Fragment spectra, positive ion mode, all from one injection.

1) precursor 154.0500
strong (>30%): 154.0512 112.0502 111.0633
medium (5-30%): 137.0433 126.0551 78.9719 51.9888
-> C7H8NO3+; most likely C7H7NO3 as [M+H]+. No structure assigned. RT = 1.1 min

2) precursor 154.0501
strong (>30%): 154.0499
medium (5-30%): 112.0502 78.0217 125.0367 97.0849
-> Ion formula probably C7H8NO3+. RT = 1.7 min

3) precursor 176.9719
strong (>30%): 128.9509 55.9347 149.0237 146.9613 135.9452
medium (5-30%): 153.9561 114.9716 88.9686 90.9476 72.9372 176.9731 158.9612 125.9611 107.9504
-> Likely inorganic or metal-containing ion. Estimated probability 0.80. RT = 2.6 min

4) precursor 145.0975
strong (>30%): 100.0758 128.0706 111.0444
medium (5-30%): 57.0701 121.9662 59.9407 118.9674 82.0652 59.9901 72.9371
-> [M+H]+ of C6H12N2O2, probably Adipamide, NC(=O)CCCCC(N)=O. Class: Fatty Acyls. Estimated probability 0.75. RT = 2.7 min.
Annotated peaks: 128.0706 C6H10NO2+ loss of NH3; 100.0758 C5H10NO+ loss of CH3NO; 82.0652 C5H8N+ loss of CH5NO2; 57.0701 C4H9+ loss of C2H4N2O2
Ranked candidates for C6H12N2O2 [M+H]+: Adipamide, NC(=O)CCCCC(N)=O: 75%; not listed: 25%

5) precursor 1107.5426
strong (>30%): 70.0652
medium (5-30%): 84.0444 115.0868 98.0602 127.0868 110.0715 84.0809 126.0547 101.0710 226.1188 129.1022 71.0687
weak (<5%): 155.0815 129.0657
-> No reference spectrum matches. Formula: undetermined. By mass alone: 129.1022 C6H13N2O+, 127.0868 C6H11N2O+, 126.0547 C6H8NO2+, 115.0868 C5H11N2O+, 110.0715 C5H8N3+, 101.0710 C4H9N2O+, 98.0602 C5H8NO+, 84.0809 C5H10N+, 84.0444 C4H6NO+, 70.0652 C4H8N+. RT = 3.2 min

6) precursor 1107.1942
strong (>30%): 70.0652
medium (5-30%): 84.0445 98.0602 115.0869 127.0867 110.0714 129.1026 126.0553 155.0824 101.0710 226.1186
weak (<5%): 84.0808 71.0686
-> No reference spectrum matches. Formula: undetermined. By mass alone: 129.1026 C6H13N2O+, 127.0867 C6H11N2O+, 126.0553 C6H8NO2+, 115.0869 C5H11N2O+, 110.0714 C5H8N3+, 101.0710 C4H9N2O+, 98.0602 C5H8NO+, 84.0445 C4H6NO+, 70.0652 C4H8N+. RT = 3.2 min

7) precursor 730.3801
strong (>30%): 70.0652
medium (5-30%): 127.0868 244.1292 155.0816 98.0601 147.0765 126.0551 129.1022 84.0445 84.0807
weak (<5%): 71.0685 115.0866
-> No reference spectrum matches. Formula: undetermined. By mass alone: 155.0816 C7H11N2O2+, 147.0765 C5H11N2O3+, 129.1022 C6H13N2O+, 127.0868 C6H11N2O+, 126.0551 C6H8NO2+, 98.0601 C5H8NO+, 84.0807 C5H10N+, 84.0445 C4H6NO+, 70.0652 C4H8N+. RT = 3.2 min

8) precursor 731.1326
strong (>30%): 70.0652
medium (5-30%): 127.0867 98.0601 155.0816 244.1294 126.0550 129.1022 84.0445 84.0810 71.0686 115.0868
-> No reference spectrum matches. Tentative formulas, best first: C30H27N4O18+, score 0.11. By mass alone: 155.0816 C7H11N2O2+, 129.1022 C6H13N2O+, 127.0867 C6H11N2O+, 126.0550 C6H8NO2+, 115.0868 C5H11N2O+, 98.0601 C5H8NO+, 84.0810 C5H10N+, 84.0445 C4H6NO+, 70.0652 C4H8N+. RT = 3.2 min

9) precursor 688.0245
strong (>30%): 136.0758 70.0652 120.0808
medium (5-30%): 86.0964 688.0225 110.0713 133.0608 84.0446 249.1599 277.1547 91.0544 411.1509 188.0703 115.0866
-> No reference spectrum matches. Formula: undetermined. By mass alone: 136.0758 C8H10NO+, 120.0808 C8H10N+, 115.0866 C5H11N2O+, 110.0713 C5H8N3+, 91.0544 C7H7+, 86.0964 C5H12N+, 84.0446 C4H6NO+, 70.0652 C4H8N+. RT = 3.6 min

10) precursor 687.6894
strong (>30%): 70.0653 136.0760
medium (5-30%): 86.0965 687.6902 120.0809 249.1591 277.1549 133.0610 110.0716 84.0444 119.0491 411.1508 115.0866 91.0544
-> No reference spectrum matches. Formula: undetermined. By mass alone: 136.0760 C8H10NO+, 120.0809 C8H10N+, 115.0866 C5H11N2O+, 110.0716 C5H8N3+, 91.0544 C7H7+, 86.0965 C5H12N+, 84.0444 C4H6NO+, 70.0653 C4H8N+. RT = 3.6 min

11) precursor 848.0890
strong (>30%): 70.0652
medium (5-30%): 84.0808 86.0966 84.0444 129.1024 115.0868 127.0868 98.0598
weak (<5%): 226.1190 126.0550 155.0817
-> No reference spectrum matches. Formula: undetermined. By mass alone: 129.1024 C6H13N2O+, 127.0868 C6H11N2O+, 115.0868 C5H11N2O+, 98.0598 C5H8NO+, 86.0966 C5H12N+, 84.0808 C5H10N+, 84.0444 C4H6NO+, 70.0652 C4H8N+. RT = 3.6 min

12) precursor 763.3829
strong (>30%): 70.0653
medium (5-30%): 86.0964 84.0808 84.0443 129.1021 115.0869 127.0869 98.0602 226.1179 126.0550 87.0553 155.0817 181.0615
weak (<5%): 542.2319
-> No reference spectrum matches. Formula: undetermined. By mass alone: 155.0817 C7H11N2O2+, 129.1021 C6H13N2O+, 127.0869 C6H11N2O+, 126.0550 C6H8NO2+, 115.0869 C5H11N2O+, 98.0602 C5H8NO+, 87.0553 C3H7N2O+, 86.0964 C5H12N+, 84.0808 C5H10N+, 84.0443 C4H6NO+, 70.0653 C4H8N+. RT = 3.6 min

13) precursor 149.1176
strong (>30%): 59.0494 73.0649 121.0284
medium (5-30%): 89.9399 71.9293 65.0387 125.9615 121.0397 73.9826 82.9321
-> C7H17O3+; most likely C7H16O3 as [M+H]+. No structure assigned. Estimated probability 0.82. RT = 3.7 min.
Annotated peaks: 73.0649 C4H9O+ loss of C3H8O2; 65.0387 C5H5+ loss of C2H12O3; 59.0494 C3H7O+ loss of C4H10O2

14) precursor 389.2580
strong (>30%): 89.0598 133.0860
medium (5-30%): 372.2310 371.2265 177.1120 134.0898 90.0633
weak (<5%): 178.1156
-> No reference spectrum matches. Formula: undetermined. Precursor loses NH3 to 372.2310. By mass alone: 133.0860 C6H13O3+, 89.0598 C4H9O2+. RT = 3.8 min

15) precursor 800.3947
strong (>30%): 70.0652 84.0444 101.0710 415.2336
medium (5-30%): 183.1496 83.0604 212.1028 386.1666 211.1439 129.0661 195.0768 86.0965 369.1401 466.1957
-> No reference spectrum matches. Formula: undetermined. By mass alone: 129.0661 C5H9N2O2+, 101.0710 C4H9N2O+, 86.0965 C5H12N+, 84.0444 C4H6NO+, 83.0604 C4H7N2+, 70.0652 C4H8N+. RT = 4.2 min

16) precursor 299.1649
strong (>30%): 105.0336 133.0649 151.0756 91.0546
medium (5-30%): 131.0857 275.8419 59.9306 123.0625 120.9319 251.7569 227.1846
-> C19H23O3+; most likely C19H22O3 as [M+H]+. No structure assigned. Estimated probability 0.82. RT = 5.4 min.
Annotated peaks: 151.0756 C9H11O2+; 133.0649 C9H9O+; 131.0857 C10H11+; 105.0336 C7H5O+; 91.0546 C7H7+

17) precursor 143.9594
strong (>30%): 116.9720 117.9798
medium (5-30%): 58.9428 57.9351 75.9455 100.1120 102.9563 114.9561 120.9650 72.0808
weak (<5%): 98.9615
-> Likely inorganic or metal-containing ion. Estimated probability 0.80. RT = 6.0 min

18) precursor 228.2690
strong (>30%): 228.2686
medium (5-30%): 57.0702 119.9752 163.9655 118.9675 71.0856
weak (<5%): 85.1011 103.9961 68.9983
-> The ion is C15H34N+. RT = 6.6 min

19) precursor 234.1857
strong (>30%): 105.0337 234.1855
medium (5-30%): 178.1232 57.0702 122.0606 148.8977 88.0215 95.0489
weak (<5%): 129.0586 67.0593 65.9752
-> C15H24NO+; most likely C15H23NO as [M+H]+. No structure assigned. Estimated probability 0.87. RT = 7.1 min.
Annotated peaks: 234.1855 C15H24NO+ (precursor); 178.1232 C11H16NO+ loss of C4H8; 122.0606 C7H8NO+; 105.0337 C7H5O+; 95.0489 C6H7O+; 57.0702 C4H9+
Ranked candidates for C15H23NO [M+H]+: N,N-dibutylbenzamide, CCCCN(CCCC)C(=O)c1ccccc1: 17%; not listed: 83%

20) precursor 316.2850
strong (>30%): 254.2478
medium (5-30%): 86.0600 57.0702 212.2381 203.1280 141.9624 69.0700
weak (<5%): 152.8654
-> C18H38NO3+; most likely C18H37NO3 as [M+H]+. No structure assigned. Estimated probability 0.86. RT = 7.7 min.
Annotated peaks: 254.2478 C16H32NO+ loss of C2H6O2; 212.2381 C14H30N+; 86.0600 C4H8NO+; 69.0700 C5H9+; 57.0702 C4H9+

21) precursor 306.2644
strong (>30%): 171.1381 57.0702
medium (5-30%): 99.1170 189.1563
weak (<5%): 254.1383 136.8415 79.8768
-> Ion formula probably C16H36NO4+. Another ion of the same compound would help confirm this. Much of the strong signal is not assigned to this ion. RT = 8.1 min

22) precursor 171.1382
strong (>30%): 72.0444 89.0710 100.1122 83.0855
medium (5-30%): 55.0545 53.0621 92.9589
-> C10H19O2+; most likely C10H18O2 as [M+H]+. No structure assigned. Much of the strong signal is not assigned to this ion. RT = 8.1 min

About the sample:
Organism or sample type: Homo sapiens
Instrument: Q Exactive
Treatment: after Trikafta
Clinical group: cystic fibrosis
Project: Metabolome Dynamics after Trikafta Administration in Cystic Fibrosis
Tags: Cystic fibrosis, TRIKAFTA
